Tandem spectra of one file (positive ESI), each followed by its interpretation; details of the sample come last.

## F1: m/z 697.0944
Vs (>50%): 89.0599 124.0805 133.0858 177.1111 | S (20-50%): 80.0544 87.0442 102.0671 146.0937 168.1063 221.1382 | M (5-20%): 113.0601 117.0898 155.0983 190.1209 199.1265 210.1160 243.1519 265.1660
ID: Small ions: 113.0601 C6H9O2+, 89.0599 C4H9O2+, 87.0442 C4H7O2+. Commonly read as 89.0599 (polyethylene glycol unit), though other structures fit. Observed at 4.8 min.

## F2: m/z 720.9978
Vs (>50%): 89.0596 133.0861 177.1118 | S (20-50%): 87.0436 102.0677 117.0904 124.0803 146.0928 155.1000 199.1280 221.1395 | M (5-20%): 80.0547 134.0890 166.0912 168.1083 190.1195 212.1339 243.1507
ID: Small ions: 89.0596 C4H9O2+, 87.0436 C4H7O2+. Commonly read as 89.0596 (polyethylene glycol unit), though other structures fit. Observed at 4.8 min.

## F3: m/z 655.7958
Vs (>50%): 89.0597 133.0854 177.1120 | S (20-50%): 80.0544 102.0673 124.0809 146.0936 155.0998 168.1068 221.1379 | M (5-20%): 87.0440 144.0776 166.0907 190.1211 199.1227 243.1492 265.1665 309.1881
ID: Small ions: 89.0597 C4H9O2+, 87.0440 C4H7O2+. Commonly read as 89.0597 (polyethylene glycol unit), though other structures fit. Observed at 4.8 min.

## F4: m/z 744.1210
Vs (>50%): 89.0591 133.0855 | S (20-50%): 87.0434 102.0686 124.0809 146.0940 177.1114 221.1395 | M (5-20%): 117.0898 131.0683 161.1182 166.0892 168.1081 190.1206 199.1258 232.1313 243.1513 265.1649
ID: Small ions: 89.0591 C4H9O2+, 87.0434 C4H7O2+. Commonly read as 89.0591 (polyethylene glycol unit), though other structures fit. Observed at 4.8 min.

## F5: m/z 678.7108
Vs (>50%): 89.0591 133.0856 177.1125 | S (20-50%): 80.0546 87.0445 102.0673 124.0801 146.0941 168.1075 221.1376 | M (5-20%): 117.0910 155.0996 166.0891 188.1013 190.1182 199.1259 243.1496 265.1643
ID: Small ions: 89.0591 C4H9O2+, 87.0445 C4H7O2+. Commonly read as 89.0591 (polyethylene glycol unit), though other structures fit. Observed at 4.8 min.

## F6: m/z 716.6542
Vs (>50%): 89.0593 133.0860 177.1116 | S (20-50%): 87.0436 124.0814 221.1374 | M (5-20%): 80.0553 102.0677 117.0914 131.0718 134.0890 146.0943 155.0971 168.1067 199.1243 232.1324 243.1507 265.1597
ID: Small ions: 117.0914 C6H13O2+, 89.0593 C4H9O2+, 87.0436 C4H7O2+. Commonly read as 89.0593 (polyethylene glycol unit), though other structures fit. Observed at 4.8 min.

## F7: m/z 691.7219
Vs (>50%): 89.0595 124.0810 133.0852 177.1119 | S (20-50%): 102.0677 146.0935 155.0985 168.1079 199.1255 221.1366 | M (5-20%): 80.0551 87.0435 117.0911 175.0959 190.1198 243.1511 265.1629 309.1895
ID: Small ions: 117.0911 C6H13O2+, 89.0595 C4H9O2+, 87.0435 C4H7O2+. Commonly read as 89.0595 (polyethylene glycol unit), though other structures fit. Observed at 4.8 min.

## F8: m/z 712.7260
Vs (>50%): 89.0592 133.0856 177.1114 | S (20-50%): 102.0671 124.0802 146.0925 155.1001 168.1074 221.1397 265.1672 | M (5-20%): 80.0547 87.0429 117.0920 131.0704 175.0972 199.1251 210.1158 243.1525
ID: Small ions: 131.0704 C6H11O3+, 89.0592 C4H9O2+, 87.0429 C4H7O2+. Commonly read as 89.0592 (polyethylene glycol unit), though other structures fit. Observed at 4.8 min.

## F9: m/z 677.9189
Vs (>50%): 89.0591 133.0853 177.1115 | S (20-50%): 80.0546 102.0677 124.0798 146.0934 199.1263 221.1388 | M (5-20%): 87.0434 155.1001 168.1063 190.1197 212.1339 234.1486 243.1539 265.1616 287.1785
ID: Small ions: 89.0591 C4H9O2+, 87.0434 C4H7O2+. Commonly read as 89.0591 (polyethylene glycol unit), though other structures fit. Observed at 4.8 min.

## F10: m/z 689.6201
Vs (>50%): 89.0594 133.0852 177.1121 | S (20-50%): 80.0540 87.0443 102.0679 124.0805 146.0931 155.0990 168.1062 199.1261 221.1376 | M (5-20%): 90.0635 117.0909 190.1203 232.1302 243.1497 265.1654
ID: Small ions: 89.0594 C4H9O2+, 87.0443 C4H7O2+. Commonly read as 89.0594 (polyethylene glycol unit), though other structures fit. Observed at 4.8 min.

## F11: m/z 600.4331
Vs (>50%): 213.1848 [C13H25O2+] | S (20-50%): 89.0609 600.4290 [C29H62NO11+ (precursor)] | M (5-20%): 133.0849 177.1102 188.1041 214.1867 270.8421 297.2420 [C18H33O3+] 341.3045 437.2378 451.2301 583.4127 597.2993 597.3562 597.4276 598.3323 598.4507
ID: Ion C29H62NO11+, likely [M+NH4]+ of C29H58O11; structure open. This scan alone may not settle the call. Confidence 0.87. Observed at 6.0 min.
Candidates for C29H58O11 [M+NH4]+, with the chance of each: 15% CCCCCCCCCCC(=O)OCCOCCOCCOCCOCCOCCOCCOCCOCCO (in silico); 85% other

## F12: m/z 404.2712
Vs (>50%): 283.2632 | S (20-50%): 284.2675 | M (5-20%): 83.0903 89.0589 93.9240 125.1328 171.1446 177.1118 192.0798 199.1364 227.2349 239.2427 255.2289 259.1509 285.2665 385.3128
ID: Small ions: 125.1328 C9H17+, 89.0589 C4H9O2+. Observed at 7.5 min.

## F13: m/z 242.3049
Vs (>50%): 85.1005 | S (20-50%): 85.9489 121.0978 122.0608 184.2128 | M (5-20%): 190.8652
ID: Unknown. Observed at 8.1 min.

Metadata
Organism or sample type: Homo sapiens
Mass spectrometer: maXis
Study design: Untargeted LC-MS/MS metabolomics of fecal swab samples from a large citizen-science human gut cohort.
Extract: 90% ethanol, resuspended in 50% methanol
Clinical group: unhealthy (not otherwise specified)
Material: feces
Study: AmericanGut3K dataset
MassIVE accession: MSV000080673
